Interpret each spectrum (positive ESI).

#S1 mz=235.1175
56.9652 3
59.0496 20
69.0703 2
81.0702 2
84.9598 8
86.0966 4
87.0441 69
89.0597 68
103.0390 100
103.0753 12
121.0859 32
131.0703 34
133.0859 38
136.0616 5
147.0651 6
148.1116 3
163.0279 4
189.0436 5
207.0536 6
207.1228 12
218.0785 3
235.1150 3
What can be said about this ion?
Likely formula C10H18O6 ([M+H]+, ion C10H19O6+). Confidence 0.71. Retention time: 88 s.
Annotated peaks: 59.0496: C3H7O+ | 87.0441: C4H7O2+ | 89.0597: C4H9O2+ | 103.0390: C4H7O3+ | 103.0753: C5H11O2+ | 121.0859: C5H13O3+ | 131.0703: C6H11O3+ | 147.0651: C6H11O4+ | 207.1228: C9H19O5+ | 235.1150: C10H19O6+ (precursor)
Candidates, with the chance of each: O=C1COCCOCCOCCOCCO1 as [M+H]+ (in silico) (12%) | O=C(CO)OCCOCCOCCOCCO as [M+H-H2O]+ (5%) | other (83%)

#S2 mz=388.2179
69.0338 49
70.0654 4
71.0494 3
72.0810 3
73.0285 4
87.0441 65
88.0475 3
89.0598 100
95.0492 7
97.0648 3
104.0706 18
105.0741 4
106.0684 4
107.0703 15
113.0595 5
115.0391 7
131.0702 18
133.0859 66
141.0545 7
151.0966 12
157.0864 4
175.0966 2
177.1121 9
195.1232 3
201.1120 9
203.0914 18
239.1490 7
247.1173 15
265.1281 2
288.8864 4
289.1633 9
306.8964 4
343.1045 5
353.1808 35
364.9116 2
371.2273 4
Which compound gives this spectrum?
Ion formula probably C15H34NO10+. This spectrum alone may not be enough to confirm it. Confidence 0.58. Retention time: 93 s.
Annotated peaks: 69.0338: C4H5O+ | 87.0441: C4H7O2+ | 89.0598: C4H9O2+ | 95.0492: C6H7O+ | 107.0703: C4H11O3+ | 113.0595: C6H9O2+ | 115.0391: C5H7O3+ | 131.0702: C6H11O3+ | 141.0545: C7H9O3+ | 151.0966: C6H15O4+ | 177.1121: C8H17O4+ | 201.1120: C10H17O4+ | 203.0914: C9H15O5+ | 239.1490: C10H23O6+ | 289.1633: C14H25O6+ | 353.1808: C15H29O9+

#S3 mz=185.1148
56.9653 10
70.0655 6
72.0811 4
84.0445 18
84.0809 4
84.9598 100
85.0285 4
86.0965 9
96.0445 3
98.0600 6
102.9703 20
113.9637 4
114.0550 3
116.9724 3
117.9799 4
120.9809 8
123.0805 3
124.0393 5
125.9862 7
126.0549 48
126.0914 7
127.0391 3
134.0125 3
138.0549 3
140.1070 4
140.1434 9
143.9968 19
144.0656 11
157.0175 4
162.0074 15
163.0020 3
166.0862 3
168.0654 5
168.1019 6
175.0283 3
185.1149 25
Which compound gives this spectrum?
Low-mass fragments fit 126.0914 C7H12NO+. Retention time: 87 s.

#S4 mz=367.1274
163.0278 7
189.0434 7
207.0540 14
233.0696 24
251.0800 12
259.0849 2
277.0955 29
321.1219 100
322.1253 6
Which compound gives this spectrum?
Mass differences fit CH2O2 to 321.1219. Tentative formulas, best first: C12H23N4O7S+ (score 0.14, explains 94%); C16H25NaO6P+ (score 0.09, explains 91%). Retention time: 93 s.

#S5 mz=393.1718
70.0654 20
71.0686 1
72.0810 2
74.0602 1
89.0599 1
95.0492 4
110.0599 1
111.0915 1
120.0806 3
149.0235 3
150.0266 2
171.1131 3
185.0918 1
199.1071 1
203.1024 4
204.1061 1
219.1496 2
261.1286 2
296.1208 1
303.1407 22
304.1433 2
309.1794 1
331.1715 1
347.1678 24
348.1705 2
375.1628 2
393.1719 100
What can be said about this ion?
Ion formula probably C19H23F2N4O3+. This scan alone may not settle the call. Confidence 0.63. Retention time: 93 s.
Annotated peaks: 70.0654: C4H8N+ | 72.0810: C4H10N+ | 74.0602: C3H8NO+ | 95.0492: C6H7O+ | 110.0599: C6H8NO+ | 120.0806: C8H10N+ | 149.0235: C8H5O3+ | 171.1131: C8H15N2O2+ | 185.0918: C8H13N2O3+ | 199.1071: C9H15N2O3+ | 331.1715: C18H21F2N4+ | 347.1678: C18H21F2N4O+ | 375.1628: C19H21F2N4O2+ | 393.1719: C19H23F2N4O3+ (precursor)

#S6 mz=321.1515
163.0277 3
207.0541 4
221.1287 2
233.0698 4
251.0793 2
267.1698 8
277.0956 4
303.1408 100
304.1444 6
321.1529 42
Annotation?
Mass differences fit H2O to 303.1408. Retention time: 91 s.

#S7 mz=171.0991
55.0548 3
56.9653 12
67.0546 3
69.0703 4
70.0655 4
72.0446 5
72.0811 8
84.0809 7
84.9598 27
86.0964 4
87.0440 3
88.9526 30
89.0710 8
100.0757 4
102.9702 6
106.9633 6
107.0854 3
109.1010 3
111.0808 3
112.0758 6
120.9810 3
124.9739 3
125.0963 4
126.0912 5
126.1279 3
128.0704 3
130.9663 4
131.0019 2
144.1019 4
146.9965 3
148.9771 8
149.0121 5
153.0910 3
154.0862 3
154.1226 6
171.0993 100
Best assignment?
Low-mass fragments fit 112.0758 C6H10NO+, 100.0757 C5H10NO+. Retention time: 88 s.

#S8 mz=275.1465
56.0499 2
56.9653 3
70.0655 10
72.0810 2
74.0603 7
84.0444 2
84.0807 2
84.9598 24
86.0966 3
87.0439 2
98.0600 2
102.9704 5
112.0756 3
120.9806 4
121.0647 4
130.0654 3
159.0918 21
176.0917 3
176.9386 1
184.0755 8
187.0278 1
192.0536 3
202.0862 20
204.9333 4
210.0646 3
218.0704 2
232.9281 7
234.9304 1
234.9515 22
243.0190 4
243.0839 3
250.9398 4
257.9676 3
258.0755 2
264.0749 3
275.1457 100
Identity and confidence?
Low-mass fragments fit 86.0966 C5H12N+, 84.0807 C5H10N+, 84.0444 C4H6NO+, 74.0603 C3H8NO+, 72.0810 C4H10N+, 70.0655 C4H8N+, 56.0499 C3H6N+. Often a marker: 70.0655 (proline immonium); isomers are possible. Retention time: 87 s.

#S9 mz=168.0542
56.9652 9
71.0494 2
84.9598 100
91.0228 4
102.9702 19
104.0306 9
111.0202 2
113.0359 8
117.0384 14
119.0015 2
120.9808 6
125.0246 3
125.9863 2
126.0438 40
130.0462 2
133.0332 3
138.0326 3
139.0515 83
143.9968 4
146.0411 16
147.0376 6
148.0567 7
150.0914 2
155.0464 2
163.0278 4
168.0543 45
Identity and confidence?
Likely metal adduct ion. Confidence 0.57. Retention time: 95 s.

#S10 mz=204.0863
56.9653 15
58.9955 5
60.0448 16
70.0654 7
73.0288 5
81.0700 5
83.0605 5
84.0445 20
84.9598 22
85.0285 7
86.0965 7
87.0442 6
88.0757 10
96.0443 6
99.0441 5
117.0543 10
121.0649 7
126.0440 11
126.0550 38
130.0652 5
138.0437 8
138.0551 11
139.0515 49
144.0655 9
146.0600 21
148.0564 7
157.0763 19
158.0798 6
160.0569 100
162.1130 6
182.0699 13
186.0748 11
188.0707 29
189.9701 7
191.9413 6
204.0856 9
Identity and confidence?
The ion is C8H14NO5+. Much of the strong signal is not assigned to this ion. Retention time: 92 s.

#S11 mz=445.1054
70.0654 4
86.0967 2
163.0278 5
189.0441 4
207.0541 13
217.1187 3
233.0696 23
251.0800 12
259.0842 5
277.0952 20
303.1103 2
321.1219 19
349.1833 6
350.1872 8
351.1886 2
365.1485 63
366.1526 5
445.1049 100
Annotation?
Mass differences fit SO3 to 365.1485. Low-mass fragments fit 70.0654 C4H8N+. Retention time: 93 s.

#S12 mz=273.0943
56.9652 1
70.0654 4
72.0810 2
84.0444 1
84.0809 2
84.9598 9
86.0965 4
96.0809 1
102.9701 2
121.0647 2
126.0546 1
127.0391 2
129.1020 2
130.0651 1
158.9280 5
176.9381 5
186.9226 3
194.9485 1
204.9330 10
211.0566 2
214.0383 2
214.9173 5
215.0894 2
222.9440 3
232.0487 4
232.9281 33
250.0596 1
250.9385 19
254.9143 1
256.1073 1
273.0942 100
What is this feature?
Likely inorganic or metal-containing ion. Confidence 0.80. Retention time: 92 s.

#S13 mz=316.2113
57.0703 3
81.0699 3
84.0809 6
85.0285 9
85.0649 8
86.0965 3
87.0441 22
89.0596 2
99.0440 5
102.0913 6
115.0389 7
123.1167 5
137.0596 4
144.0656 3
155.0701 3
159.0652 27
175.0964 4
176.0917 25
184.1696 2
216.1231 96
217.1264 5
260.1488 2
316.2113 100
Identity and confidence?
[M+H]+ of C16H29NO5; best candidate, uncertain: COC(=O)CCC(=O)OCCN1C(C)(C)CC(O)CC1(C)C. Confidence 0.63. Retention time: 91 s.
Annotated peaks: 84.0809: C5H10N+ | 85.0285: C4H5O2+ | 85.0649: C5H9O+ | 87.0441: C4H7O2+ | 99.0440: C5H7O2+ | 102.0913: C5H12NO+ | 115.0389: C5H7O3+ | 123.1167: C9H15+ | 159.0652: C7H11O4+ | 175.0964: C8H15O4+ | 176.0917: C7H14NO4+ | 216.1231: C10H18NO4+ | 316.2113: C16H30NO5+ (precursor)
Candidates for C16H29NO5 [M+H]+, with the chance of each: COC(=O)CCC(=O)OCCN1C(C)(C)CC(O)CC1(C)C (63%) | C=C(CC(=O)OC)OOCCN1C(C)(C)CC(O)CC1(C)C (6%) | COC(=O)CCC(=O)OCCN1C(C)(C)CCC(O)C1(C)C (3%) | other (28%)

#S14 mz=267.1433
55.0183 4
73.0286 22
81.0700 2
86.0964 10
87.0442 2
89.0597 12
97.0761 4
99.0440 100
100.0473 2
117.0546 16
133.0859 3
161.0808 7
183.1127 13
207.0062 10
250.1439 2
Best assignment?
Low-mass fragments fit 117.0546 C5H9O3+, 89.0597 C4H9O2+, 86.0964 C5H12N+, 73.0286 C3H5O2+. Retention time: 89 s.

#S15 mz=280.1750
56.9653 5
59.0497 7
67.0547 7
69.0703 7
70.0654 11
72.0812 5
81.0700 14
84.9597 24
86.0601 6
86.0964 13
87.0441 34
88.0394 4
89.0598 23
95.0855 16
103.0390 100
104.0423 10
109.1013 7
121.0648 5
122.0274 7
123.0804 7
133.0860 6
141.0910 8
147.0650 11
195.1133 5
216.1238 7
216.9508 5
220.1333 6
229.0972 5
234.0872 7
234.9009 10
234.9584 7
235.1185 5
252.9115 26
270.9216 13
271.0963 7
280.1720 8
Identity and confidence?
Ion formula probably C12H26NO6+. This ion alone may not settle the call. Confidence 0.66. Retention time: 86 s.
Annotated peaks: 59.0497: C3H7O+ | 67.0547: C5H7+ | 69.0703: C5H9+ | 70.0654: C4H8N+ | 72.0812: C4H10N+ | 81.0700: C6H9+ | 86.0601: C4H8NO+ | 86.0964: C5H12N+ | 87.0441: C4H7O2+ | 88.0394: C3H6NO2+ | 89.0598: C4H9O2+ | 95.0855: C7H11+ | 103.0390: C4H7O3+ | 109.1013: C8H13+ | 121.0648: C8H9O+ | 123.0804: C8H11O+ | 141.0910: C8H13O2+ | 147.0650: C6H11O4+ | 216.1238: C10H18NO4+ | 235.1185: C10H19O6+

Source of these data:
Source: Homo sapiens
Mass spectrometer: Q Exactive
Study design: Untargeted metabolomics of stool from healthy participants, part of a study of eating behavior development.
Material: stool
Extract: ethanol-water (9:1)
Clinical group: healthy
Method: C18 RP-UHPLC, Q Exactive, positive mode
Data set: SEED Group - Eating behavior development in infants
